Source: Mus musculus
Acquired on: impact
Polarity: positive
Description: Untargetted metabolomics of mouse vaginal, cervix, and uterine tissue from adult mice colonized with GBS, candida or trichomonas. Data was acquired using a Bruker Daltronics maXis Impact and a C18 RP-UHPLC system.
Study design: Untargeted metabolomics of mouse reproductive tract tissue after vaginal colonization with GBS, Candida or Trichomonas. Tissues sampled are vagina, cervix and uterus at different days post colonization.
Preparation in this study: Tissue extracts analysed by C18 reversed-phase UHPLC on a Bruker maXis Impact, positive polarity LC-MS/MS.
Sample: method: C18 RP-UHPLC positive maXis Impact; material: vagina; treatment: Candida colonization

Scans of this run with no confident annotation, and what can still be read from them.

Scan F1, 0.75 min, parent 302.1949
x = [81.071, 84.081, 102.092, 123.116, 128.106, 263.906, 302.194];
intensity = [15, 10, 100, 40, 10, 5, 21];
ion = ["", "C5H10N+", "C5H12NO+", "C9H15+", "C7H14NO+", "", "precursor"]
ID: [M+H]+ of C15H27NO5; best candidate, uncertain: CC1(C)CC(OC(=O)CCC(=O)O)CC(C)(C)N1CCO. Estimated probability 0.66.
Structure candidates for C15H27NO5 [M+H]+, most likely first: 0.66 CC1(C)CC(OC(=O)CCC(=O)O)CC(C)(C)N1CCO; 0.05 CC1(C)CC(O)CC(C)(C)N1CCOC(=O)CCC(=O)O; 0.04 CCON1C(C)(C)CC(OC(=O)CCC(=O)O)CC1(C)C; 0.03 CC(O)N1C(C)(C)CC(OC(=O)CCC(=O)O)CC1(C)C; 0.22 something else

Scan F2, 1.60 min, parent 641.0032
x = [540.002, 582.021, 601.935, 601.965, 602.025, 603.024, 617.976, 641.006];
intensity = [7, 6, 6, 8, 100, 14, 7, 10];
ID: Likely inorganic or metal-containing ion. A better scan would help confirm this. Estimated probability 0.78.

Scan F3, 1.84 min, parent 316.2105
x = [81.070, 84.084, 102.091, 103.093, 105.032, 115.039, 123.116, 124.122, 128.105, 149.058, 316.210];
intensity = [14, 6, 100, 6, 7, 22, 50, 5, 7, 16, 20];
ion = ["C6H9+", "", "C5H12NO+", "", "", "C5H7O3+", "C9H15+", "", "", "C9H9O2+", "precursor"]
ID: C16H30NO5+; most likely C16H29NO5 as [M+H]+. No structure assigned. Likely class: Fatty Acyls. Estimated probability 0.90.
Structure candidates for C16H29NO5 [M+H]+, most likely first: 0.11 COC(=O)CCC(=O)OCCN1C(C)(C)CC(O)CC1(C)C; 0.03 CC1(C)CC(OC(=O)CCCC(=O)O)CC(C)(C)N1CCO (in silico); 0.03 COC(=O)CCC(=O)OC1CC(C)(C)N(CCO)C(C)(C)C1 (in silico); 0.83 something else

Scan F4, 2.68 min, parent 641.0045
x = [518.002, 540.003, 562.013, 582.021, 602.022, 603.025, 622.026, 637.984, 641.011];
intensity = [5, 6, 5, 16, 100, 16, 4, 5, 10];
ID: Likely inorganic or metal-containing ion. A better scan would help confirm this. Estimated probability 0.76.

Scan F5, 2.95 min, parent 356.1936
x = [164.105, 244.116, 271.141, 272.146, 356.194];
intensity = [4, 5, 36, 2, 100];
ion = ["", "", "C14H20N2NaO2+ (C4H7NO lost)", "", "precursor"]
ID: C18H27N3NaO3+; most likely C18H27N3O3 as [M+Na]+. No structure assigned. This ion alone may not settle the call. Estimated probability 0.85.

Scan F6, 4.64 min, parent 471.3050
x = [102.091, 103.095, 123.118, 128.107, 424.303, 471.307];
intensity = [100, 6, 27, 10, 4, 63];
ion = ["C5H12NO+", "", "", "C7H14NO+", "", "precursor"]
ID: C24H43N2O7+; most likely C24H42N2O7 as [M+H]+. No structure assigned. Estimated probability 0.79.

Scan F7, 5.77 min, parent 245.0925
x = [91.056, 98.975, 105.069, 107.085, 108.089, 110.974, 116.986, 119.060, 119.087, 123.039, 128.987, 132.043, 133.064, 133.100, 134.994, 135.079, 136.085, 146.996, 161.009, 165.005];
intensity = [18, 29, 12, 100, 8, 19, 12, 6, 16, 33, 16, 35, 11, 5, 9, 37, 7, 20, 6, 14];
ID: Small ions: 133.100 C10H13+, 119.060 C7H7N2+, 107.085 C8H11+, 105.069 C8H9+.

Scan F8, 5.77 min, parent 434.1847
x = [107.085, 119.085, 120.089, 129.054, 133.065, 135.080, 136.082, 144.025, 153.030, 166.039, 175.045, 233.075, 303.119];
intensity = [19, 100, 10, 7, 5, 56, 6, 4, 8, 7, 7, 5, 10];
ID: Small ions: 119.085 C9H11+, 107.085 C8H11+.

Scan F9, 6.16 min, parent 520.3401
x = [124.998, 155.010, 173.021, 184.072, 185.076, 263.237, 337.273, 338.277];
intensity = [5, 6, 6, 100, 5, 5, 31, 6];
ion = ["", "C3H8O5P+", "C3H10O6P+", "C5H15NO4P+", "", "C18H31O+", "C21H37O3+", ""]
ID: Likely the lipid LPC 18:2 (C26H50NO7P, [M+H]+). Estimated probability 0.81.

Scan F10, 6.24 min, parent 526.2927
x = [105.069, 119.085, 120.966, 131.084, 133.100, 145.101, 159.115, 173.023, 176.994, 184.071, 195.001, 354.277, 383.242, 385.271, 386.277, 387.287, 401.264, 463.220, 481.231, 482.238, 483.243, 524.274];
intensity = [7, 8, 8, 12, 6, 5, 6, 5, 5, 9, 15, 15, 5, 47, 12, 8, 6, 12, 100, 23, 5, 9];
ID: The ion is C27H45NO7P+. A better scan would help confirm this.

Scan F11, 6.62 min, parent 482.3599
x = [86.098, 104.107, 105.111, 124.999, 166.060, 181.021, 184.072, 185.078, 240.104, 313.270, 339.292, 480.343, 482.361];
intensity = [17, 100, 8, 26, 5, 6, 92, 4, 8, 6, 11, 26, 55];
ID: Likely the lipid LPC O-16:0 (C24H52NO6P, [M+H]+).

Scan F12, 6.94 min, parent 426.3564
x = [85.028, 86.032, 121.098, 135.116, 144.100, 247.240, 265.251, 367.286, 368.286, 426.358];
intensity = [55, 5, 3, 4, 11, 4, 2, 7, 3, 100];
ion = ["C4H5O2+", "", "", "C10H15+", "", "C18H31+", "C18H33O+", "", "", "precursor"]
ID: The ion is C25H48NO4+. Likely class: Fatty Acyls. A better scan would help confirm this. Estimated probability 0.97.

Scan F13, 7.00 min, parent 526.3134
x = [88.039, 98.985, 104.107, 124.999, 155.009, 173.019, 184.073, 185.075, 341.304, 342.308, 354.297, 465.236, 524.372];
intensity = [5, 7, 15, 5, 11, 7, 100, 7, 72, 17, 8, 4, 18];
ion = ["C3H6NO2+", "H4O4P+", "C5H14NO+", "C2H6O4P+", "", "", "C5H15NO4P+", "", "C21H41O3+", "", "C21H40NO3+", "", ""]
ID: A weak lead: LPS 18:0, C24H48NO9P, [M+H]+. Estimated probability 0.58.

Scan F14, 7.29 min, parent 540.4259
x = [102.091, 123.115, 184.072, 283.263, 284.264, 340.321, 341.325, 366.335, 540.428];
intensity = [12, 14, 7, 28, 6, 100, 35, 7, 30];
ion = ["C5H12NO+", "", "", "C18H35O2+", "", "C21H42NO2+", "", "C23H44NO2+", "precursor"]
ID: C31H58NO6+; most likely C31H57NO6 as [M+H]+. No structure assigned. Likely class: Fatty Acyls. Estimated probability 0.81.
Structure candidates for C31H57NO6 [M+H]+, most likely first: 0.23 CCCCCCCCCCCCCCCC(=O)OCCN1C(C)(C)CC(OC(=O)CCC(=O)O)CC1(C)C (in silico); 0.77 something else

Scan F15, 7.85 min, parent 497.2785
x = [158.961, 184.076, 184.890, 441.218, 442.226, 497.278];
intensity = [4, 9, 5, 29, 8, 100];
ion = ["", "C12H10NO+", "", "C20H33N4O5S+ (C4H8 lost)", "", "precursor"]
ID: [M+H]+ of C24H40N4O5S; best candidate, uncertain: Cc1c(C)c(S(=O)(=O)NC(N)=NCCCC(N)C(=O)OC(C)(C)C)c(C)c2c1OC(C)(C)CC2. A better scan would help confirm this. Estimated probability 0.53.
Structure candidates for C24H40N4O5S [M+H]+, most likely first: 0.53 Cc1c(C)c(S(=O)(=O)NC(N)=NCCCC(N)C(=O)OC(C)(C)C)c(C)c2c1OC(C)(C)CC2; 0.47 something else

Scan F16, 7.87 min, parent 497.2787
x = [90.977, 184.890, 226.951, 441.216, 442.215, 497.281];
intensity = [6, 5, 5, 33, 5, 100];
ion = ["", "", "", "C20H33N4O5S+ (C4H8 lost)", "", "precursor"]
ID: [M+H]+ of C24H40N4O5S; best candidate, uncertain: Cc1c(C)c(S(=O)(=O)NC(N)=NCCCC(N)C(=O)OC(C)(C)C)c(C)c2c1OC(C)(C)CC2. A better scan would help confirm this. Estimated probability 0.53.
Structure candidates for C24H40N4O5S [M+H]+, most likely first: 0.53 Cc1c(C)c(S(=O)(=O)NC(N)=NCCCC(N)C(=O)OC(C)(C)C)c(C)c2c1OC(C)(C)CC2; 0.47 something else

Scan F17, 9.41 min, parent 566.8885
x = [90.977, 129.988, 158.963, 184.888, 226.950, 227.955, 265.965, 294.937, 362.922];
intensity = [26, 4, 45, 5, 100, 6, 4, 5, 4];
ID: Likely inorganic or metal-containing ion. Estimated probability 0.80.

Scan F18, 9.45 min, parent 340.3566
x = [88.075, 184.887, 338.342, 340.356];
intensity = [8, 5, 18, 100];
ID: Tentative composition C22H46NO+.

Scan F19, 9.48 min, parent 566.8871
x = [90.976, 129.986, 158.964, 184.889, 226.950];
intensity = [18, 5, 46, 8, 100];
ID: Likely inorganic or metal-containing ion. Estimated probability 0.80.

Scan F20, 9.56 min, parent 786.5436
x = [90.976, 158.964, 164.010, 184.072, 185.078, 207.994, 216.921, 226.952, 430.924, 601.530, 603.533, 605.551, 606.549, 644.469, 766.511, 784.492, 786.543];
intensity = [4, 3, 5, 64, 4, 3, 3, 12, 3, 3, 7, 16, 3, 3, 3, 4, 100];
ion = ["", "", "C4H7NO4P+", "C5H15NO4P+", "", "", "", "", "", "", "C39H71O4+", "", "", "", "", "", "precursor"]
ID: Tentative composition C46H77NO7P+. This ion alone may not settle the call. Estimated probability 0.70.

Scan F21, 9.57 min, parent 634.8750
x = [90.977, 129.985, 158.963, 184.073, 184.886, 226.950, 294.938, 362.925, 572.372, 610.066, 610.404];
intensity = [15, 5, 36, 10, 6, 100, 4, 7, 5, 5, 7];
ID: Likely inorganic or metal-containing ion. Estimated probability 0.80.

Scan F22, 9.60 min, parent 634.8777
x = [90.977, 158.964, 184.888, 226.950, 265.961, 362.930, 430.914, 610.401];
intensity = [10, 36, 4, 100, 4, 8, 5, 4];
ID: Likely inorganic or metal-containing ion. Estimated probability 0.80.
